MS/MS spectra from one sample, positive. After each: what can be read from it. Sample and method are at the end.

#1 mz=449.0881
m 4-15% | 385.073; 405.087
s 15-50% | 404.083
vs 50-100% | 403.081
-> Ion formula probably C24H17O9+. A better scan would help confirm this. Retention time: 3.8 min.
Assigned peaks: 403.081 C23H15O7+ loss of CH2O2 | 385.073 C23H13O6+ loss of CH2O2 + H2O

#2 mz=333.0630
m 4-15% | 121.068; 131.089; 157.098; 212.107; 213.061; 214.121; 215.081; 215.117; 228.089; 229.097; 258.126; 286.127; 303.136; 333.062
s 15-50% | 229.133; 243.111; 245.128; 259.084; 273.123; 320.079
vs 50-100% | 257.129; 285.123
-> Ion formula C12H14N4NaO4S+; adduct and structure open. Another ion of the same compound would help confirm this. Much of the strong signal is not assigned to this ion. Retention time: 3.9 min.

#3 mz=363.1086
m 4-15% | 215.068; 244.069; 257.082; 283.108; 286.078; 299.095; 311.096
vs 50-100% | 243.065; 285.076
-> Ion formula C18H19O8+; adduct and structure open. A better scan would help confirm this. Retention time: 3.2 min.
Assigned peaks: 285.076 C16H13O5+ loss of C2H6O3 | 243.065 C14H11O4+

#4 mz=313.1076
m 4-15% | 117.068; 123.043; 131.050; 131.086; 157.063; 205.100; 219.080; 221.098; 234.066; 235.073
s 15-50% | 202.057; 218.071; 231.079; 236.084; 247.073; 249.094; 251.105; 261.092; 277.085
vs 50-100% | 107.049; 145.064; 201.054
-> C18H17O5+; most likely C18H16O5 as [M+H]+. No structure assigned. Retention time: 3.4 min.
Assigned peaks: 277.085 C18H13O3+ loss of 2 H2O | 236.084 C16H12O2+• | 231.079 C17H11O+ loss of CH6O4 | 219.080 C16H11O+ loss of C2H6O4 | 205.100 C16H13+ | 201.054 C12H9O3+ | 145.064 C10H9O+ | 131.086 C10H11+ | 131.050 C9H7O+ | 107.049 C7H7O+

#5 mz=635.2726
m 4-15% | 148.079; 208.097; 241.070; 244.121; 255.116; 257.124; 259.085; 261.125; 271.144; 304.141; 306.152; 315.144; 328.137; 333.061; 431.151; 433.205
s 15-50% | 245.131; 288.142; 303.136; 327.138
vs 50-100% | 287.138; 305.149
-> C33H39N4O9+; most likely C33H38N4O9 as [M+H]+. No structure assigned. Retention time: 4.0 min.
Assigned peaks: 431.151 C26H23O6+ | 328.137 C10H22N3O9+ | 305.149 C16H21N2O4+ | 303.136 C16H19N2O4+ | 287.138 C16H19N2O3+ | 271.144 C16H19N2O2+ | 241.070 C11H13O6+ | 208.097 C11H14NO3+

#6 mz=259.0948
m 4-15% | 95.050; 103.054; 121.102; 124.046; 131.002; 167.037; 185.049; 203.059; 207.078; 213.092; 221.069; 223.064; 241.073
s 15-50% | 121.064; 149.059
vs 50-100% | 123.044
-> Low-mass fragments fit 121.102 C9H13+, 103.054 C8H7+, 95.050 C6H7O+. Retention time: 4.0 min.

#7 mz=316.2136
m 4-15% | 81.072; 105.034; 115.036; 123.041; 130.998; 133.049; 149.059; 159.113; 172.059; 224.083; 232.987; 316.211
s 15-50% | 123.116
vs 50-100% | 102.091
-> Ion formula probably C16H30NO5+. A better scan would help confirm this. Retention time: 2.6 min.
Assigned peaks: 316.211 C16H30NO5+ (precursor) | 149.059 C9H9O2+ | 133.049 C5H9O4+ | 130.998 C4H3O5+ | 123.116 C9H15+ | 105.034 C7H5O+ | 102.091 C5H12NO+
Chance of each structure for C16H29NO5 [M+H]+: 0.13 COC(=O)CCC(=O)OCCN1C(C)(C)CC(O)CC1(C)C | 0.03 COC(=O)CCC(=O)OC1CC(C)(C)N(CCO)C(C)(C)C1 (in silico) | 0.84 not listed

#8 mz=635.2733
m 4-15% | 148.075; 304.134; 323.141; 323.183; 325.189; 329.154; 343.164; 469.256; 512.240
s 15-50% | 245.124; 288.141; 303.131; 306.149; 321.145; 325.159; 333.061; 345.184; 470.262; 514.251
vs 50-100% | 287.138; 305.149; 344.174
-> Ion formula probably C33H39N4O9+. A better scan would help confirm this. Retention time: 3.9 min.
Assigned peaks: 512.240 C27H34N3O7+ | 345.184 C24H25O2+ | 344.174 C22H22N3O+ | 343.164 C19H23N2O4+ | 323.183 C16H25N3O4+• | 323.141 C22H17N3+• | 321.145 C16H21N2O5+ | 306.149 C20H20NO2+ | 305.149 C16H21N2O4+ | 287.138 C16H19N2O3+ | 245.124 C9H17N4O4+ | 148.075 C9H10NO+

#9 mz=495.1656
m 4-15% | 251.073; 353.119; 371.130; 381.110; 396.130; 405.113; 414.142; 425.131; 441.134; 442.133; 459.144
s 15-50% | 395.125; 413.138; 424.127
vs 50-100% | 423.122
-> Losses from the precursor: 2 H2O to 459.144, 3 H2O to 441.134. Retention time: 3.9 min.

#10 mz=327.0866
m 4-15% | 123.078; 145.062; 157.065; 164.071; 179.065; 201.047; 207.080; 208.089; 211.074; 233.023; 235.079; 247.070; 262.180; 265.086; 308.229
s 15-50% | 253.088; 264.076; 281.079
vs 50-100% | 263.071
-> Ion formula C18H15O6+; adduct and structure open. A better scan would help confirm this. Retention time: 3.0 min.

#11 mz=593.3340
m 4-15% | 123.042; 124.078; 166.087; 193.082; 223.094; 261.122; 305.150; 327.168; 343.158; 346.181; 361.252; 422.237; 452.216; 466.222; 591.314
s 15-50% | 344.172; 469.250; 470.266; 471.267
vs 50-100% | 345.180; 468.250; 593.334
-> [M+H]+ of C33H44N4O6; best candidate, uncertain: Urobilinogen, CCC1=C(C)C(Cc2[nH]c(Cc3[nH]c(CC4NC(=O)C(C)=C4CC)c(C)c3CCC(=O)O)c(CCC(=O)O)c2C)NC1=O. Retention time: 4.1 min.
Assigned peaks: 593.334 C33H45N4O6+ (precursor) | 470.266 C26H36N3O5+ | 468.250 C26H34N3O5+ | 466.222 C27H32NO6+ | 361.252 C26H33O+ | 345.180 C19H25N2O4+ | 344.172 C19H24N2O4+• | 305.150 C16H21N2O4+ | 193.082 C6H13N2O5+ | 166.087 C9H12NO2+
Chance of each structure for C33H44N4O6 [M+H]+: 0.56 Urobilinogen, CCC1=C(C)C(Cc2[nH]c(Cc3[nH]c(CC4NC(=O)C(C)=C4CC)c(C)c3CCC(=O)O)c(CCC(=O)O)c2C)NC1=O | 0.04 CCC=C(C)C(Cc1[nH]c(C=C2N=C(CC3NC(=O)C(C)=C3CC)C(C)=C2CCC(=O)O)c(CCC(=O)O)c1C)NC=O | 0.04 CCC1=C(C)C(Cc2[nH]c(Cc3[nH]c(CC4NC(=O)C(CC)=C4C)c(C)c3CCC(=O)O)c(CCC(=O)O)c2C)NC1=O | 0.36 not listed

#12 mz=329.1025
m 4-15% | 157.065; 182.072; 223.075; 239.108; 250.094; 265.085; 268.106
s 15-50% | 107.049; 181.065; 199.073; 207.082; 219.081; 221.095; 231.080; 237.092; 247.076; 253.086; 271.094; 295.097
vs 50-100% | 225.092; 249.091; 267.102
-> C18H17O6+; most likely C18H16O6 as [M+H]+. No structure assigned. Retention time: 3.7 min.
Assigned peaks: 267.102 C17H15O3+ loss of CH2O3 | 265.085 C17H13O3+ loss of CH2O2 + H2O | 253.086 C16H13O3+ loss of C2H4O3 | 249.091 C17H13O2+ loss of CH4O4 | 247.076 C17H11O2+ loss of CH6O4 | 239.108 C16H15O2+ loss of C2H2O4 | 237.092 C16H13O2+ loss of C2H4O4 | 231.080 C17H11O+ loss of CH6O5 | 225.092 C15H13O2+ | 223.075 C15H11O2+ | 219.081 C16H11O+ | 207.082 C15H11O+ | 182.072 C13H10O+• | 181.065 C13H9O+ | 157.065 C11H9O+ | 107.049 C7H7O+

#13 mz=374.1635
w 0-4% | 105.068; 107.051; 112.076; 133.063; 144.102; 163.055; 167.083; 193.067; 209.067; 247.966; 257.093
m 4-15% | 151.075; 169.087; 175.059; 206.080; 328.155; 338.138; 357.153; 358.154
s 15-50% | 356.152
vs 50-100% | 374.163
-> Losses from the precursor: H2O to 356.152. Low-mass fragments fit 112.076 C6H10NO+. Retention time: 2.4 min.

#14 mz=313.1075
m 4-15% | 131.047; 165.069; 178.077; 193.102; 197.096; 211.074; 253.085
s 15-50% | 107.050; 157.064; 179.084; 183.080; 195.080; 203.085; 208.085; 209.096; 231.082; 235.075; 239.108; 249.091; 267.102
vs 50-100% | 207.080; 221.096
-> C18H17O5+; most likely C18H16O5 as [M+H]+. No structure assigned. Retention time: 2.9 min.
Assigned peaks: 267.102 C17H15O3+ loss of CH2O2 | 253.085 C16H13O3+ loss of C2H4O2 | 249.091 C17H13O2+ loss of CH2O2 + H2O | 239.108 C16H15O2+ loss of C2H2O3 | 235.075 C16H11O2+ loss of C2H6O3 | 231.082 C17H11O+ loss of CH6O4 | 221.096 C16H13O+ loss of C2H4O4 | 209.096 C15H13O+ | 207.080 C15H11O+ | 203.085 C16H11+ | 197.096 C14H13O+ | 195.080 C14H11O+ | 193.102 C15H13+ | 178.077 C14H10+• | 107.050 C7H7O+

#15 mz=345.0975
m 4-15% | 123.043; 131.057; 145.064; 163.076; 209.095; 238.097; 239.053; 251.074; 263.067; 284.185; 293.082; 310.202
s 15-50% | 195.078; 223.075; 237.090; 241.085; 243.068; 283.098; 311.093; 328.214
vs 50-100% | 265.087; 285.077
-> Ion formula probably C18H17O7+. Another ion of the same compound would help confirm this. Retention time: 3.2 min.
Assigned peaks: 285.077 C16H13O5+ loss of C2H4O2 | 283.098 C17H15O4+ loss of CH2O3 | 265.087 C17H13O3+ loss of CH4O4 | 241.085 C15H13O3+ | 237.090 C16H13O2+ | 223.075 C15H11O2+ | 163.076 C10H11O2+

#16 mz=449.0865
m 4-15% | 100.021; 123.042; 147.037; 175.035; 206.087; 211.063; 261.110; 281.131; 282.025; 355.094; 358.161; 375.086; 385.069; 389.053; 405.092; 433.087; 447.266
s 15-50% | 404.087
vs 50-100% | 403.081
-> Ion formula probably C24H17O9+. A better scan would help confirm this. Retention time: 3.8 min.
Assigned peaks: 403.081 C23H15O7+ loss of CH2O2 | 385.069 C23H13O6+ loss of CH2O2 + H2O | 375.086 C22H15O6+ loss of C2H2O3

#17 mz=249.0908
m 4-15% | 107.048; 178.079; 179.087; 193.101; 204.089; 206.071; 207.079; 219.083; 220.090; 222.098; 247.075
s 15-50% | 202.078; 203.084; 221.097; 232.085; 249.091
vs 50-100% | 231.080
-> C17H13O2+; most likely C17H12O2 as [M+H]+. No structure assigned. Retention time: 3.7 min.
Assigned peaks: 249.091 C17H13O2+ (precursor) | 231.080 C17H11O+ loss of H2O | 221.097 C16H13O+ loss of CO | 202.078 C16H10+• | 193.101 C15H13+ loss of C2O2 | 107.048 C7H7O+
Chance of each structure for C17H12O2 [M+H]+: 0.08 3,3'-spirobi[indene]-4,4'-diol, Oc1cccc2c1C1(C=C2)C=Cc2cccc(O)c21 | 0.06 10,12-dihydrobenzo[b]xanthen-9-one, O=C1C=Cc2cc3c(cc2C1)Cc1ccccc1O3 | 0.86 not listed

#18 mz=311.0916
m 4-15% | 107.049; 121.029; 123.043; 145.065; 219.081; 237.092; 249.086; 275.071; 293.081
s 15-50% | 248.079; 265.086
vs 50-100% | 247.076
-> C18H15O5+; most likely C18H14O5 as [M+H]+. No structure assigned. Retention time: 3.5 min.
Assigned peaks: 293.081 C18H13O4+ loss of H2O | 275.071 C18H11O3+ loss of 2 H2O | 265.086 C17H13O3+ loss of CH2O2 | 247.076 C17H11O2+ loss of CH2O2 + H2O | 237.092 C16H13O2+ loss of C2H2O3 | 219.081 C16H11O+ loss of C2H4O4 | 145.065 C10H9O+ | 121.029 C7H5O2+ | 107.049 C7H7O+

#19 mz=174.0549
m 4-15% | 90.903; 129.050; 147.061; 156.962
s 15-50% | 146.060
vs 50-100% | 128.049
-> [M+H]+ of C10H7NO2; best candidate, uncertain: 2-quinolinecarboxylic acid, O=C(O)c1ccc2ccccc2n1. A better scan would help confirm this. Retention time: 1.4 min.
Assigned peaks: 146.060 C9H8NO+ loss of CO | 128.049 C9H6N+ loss of CH2O2
Chance of each structure for C10H7NO2 [M+H]+: 0.60 2-quinolinecarboxylic acid, O=C(O)c1ccc2ccccc2n1 | 0.40 not listed

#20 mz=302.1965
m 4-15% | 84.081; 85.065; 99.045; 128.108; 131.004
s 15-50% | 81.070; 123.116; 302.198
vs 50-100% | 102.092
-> [M+H]+ of C15H27NO5; best candidate, uncertain: CC1(C)CC(OC(=O)CCC(=O)O)CC(C)(C)N1CCO. Retention time: 0.9 min.
Assigned peaks: 302.198 C15H28NO5+ (precursor) | 123.116 C9H15+ | 102.092 C5H12NO+ | 99.045 C5H7O2+ | 85.065 C5H9O+ | 84.081 C5H10N+ | 81.070 C6H9+
Chance of each structure for C15H27NO5 [M+H]+: 0.64 CC1(C)CC(OC(=O)CCC(=O)O)CC(C)(C)N1CCO | 0.05 CC1(C)CC(O)CC(C)(C)N1CCOC(=O)CCC(=O)O | 0.04 CCON1C(C)(C)CC(OC(=O)CCC(=O)O)CC1(C)C | 0.03 CC(O)N1C(C)(C)CC(OC(=O)CCC(=O)O)CC1(C)C | 0.24 not listed

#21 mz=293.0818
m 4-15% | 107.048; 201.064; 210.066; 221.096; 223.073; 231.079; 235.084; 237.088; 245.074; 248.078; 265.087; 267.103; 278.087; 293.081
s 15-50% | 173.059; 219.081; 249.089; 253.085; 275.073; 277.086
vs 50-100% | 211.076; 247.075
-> C18H13O4+; most likely C18H12O4 as [M+H]+. No structure assigned. Retention time: 3.5 min.
Assigned peaks: 293.081 C18H13O4+ (precursor) | 265.087 C17H13O3+ loss of CO | 247.075 C17H11O2+ loss of CH2O2 | 221.096 C16H13O+ loss of C2O3 | 219.081 C16H11O+ loss of C2H2O3 | 211.076 C14H11O2+ loss of C4H2O2 | 173.059 C11H9O2+
Chance of each structure for C18H12O4 [M+H]+: 0.10 Polyporic acid, O=C1C(O)=C(c2ccccc2)C(=O)C(O)=C1c1ccccc1 | 0.07 Tanshinol A, Cc1coc2c1C(=O)C(=O)c1c-2ccc2c(CO)cccc12 | 0.06 O=C1C(O)=CC2=COC(=O)C3C=CC(c4ccccc4)=C1C23 | 0.03 2,3-bis(4-hydroxyphenyl)cyclohexa-2,5-diene-1,4-dione, O=C1C=CC(=O)C(c2ccc(O)cc2)=C1c1ccc(O)cc1 | 0.74 not listed

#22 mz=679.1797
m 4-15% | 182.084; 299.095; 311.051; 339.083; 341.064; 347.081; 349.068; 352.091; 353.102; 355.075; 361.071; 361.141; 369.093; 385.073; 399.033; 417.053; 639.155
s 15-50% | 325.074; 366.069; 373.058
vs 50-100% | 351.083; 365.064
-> Ion formula probably C36H32NaO12+. Retention time: 3.5 min.
Assigned peaks: 361.141 C21H22NaO4+ | 361.071 C21H13O6+ | 353.102 C20H17O6+ | 352.091 C18H17NaO6+• | 351.083 C18H16NaO6+ | 349.068 C18H14NaO6+ | 339.083 C17H16NaO6+ | 325.074 C9H18NaO11+

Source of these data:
Source: Ceratotherium simum simum
Instrument: maXis
Study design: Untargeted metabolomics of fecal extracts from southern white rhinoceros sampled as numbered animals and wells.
Sample metadata: material: feces; extract: methanol; method: C18 RP-UHPLC, positive mode, Bruker maXis Impact
Title: SD Zoo - TheWilds - Maxis
Keywords: Rhino, fecal
